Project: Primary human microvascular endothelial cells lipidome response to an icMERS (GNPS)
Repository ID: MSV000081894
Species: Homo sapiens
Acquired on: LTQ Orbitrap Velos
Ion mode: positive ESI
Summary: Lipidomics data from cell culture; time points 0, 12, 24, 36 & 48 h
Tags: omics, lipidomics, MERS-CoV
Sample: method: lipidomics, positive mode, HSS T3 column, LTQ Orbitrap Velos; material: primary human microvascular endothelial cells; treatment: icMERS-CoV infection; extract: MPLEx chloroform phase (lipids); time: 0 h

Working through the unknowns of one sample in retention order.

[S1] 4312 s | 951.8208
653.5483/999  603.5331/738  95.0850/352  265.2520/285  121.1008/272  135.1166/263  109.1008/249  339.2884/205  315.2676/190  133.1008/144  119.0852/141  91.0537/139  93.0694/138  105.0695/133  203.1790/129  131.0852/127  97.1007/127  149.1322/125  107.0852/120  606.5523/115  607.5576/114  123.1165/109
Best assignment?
Low-mass fragments fit 135.1166 C10H15+, 133.1008 C10H13+, 121.1008 C9H13+, 109.1008 C8H13+, 95.0850 C7H11+.

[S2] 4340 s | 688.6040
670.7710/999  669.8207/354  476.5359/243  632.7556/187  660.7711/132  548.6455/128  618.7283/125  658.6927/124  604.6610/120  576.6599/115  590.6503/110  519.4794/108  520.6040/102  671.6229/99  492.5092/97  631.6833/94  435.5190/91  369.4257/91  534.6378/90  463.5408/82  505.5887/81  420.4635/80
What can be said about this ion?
Likely inorganic or metal-containing ion. (p = 0.65)

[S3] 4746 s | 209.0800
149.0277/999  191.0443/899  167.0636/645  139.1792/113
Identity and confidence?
Best ion formula, uncertain: C11H13O4+. Some main peaks are unassigned, so the spectrum may be mixed.

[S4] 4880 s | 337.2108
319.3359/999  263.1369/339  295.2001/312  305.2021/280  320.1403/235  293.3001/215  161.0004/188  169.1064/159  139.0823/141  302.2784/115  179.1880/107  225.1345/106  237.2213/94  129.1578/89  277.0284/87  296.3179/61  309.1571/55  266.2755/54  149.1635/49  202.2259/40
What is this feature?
Best ion formula, uncertain: C18H29N2O4+.

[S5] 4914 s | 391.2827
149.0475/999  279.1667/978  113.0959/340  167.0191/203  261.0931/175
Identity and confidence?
Best ion formula, uncertain: C24H39O4+. Some main peaks are unassigned, so the spectrum may be mixed.

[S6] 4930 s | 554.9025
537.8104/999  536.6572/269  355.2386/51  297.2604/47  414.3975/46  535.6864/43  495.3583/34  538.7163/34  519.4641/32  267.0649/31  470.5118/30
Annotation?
Likely inorganic or metal-containing ion. (p = 0.65)

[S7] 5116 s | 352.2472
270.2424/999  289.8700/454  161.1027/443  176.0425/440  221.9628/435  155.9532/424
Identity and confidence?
Composition C20H34NO4+; not identified further.

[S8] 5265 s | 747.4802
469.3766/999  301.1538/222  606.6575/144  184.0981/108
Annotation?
Best ion formula, uncertain: C43H69N2NaO5P+. (p = 0.59)

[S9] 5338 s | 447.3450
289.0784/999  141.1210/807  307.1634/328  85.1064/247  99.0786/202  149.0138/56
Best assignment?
Best ion formula, uncertain: C28H47O4+. Some main peaks are unassigned, so the spectrum may be mixed.

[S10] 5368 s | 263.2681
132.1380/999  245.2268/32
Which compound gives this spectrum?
Best ion formula, uncertain: C14H35N2O2+. (p = 0.55)
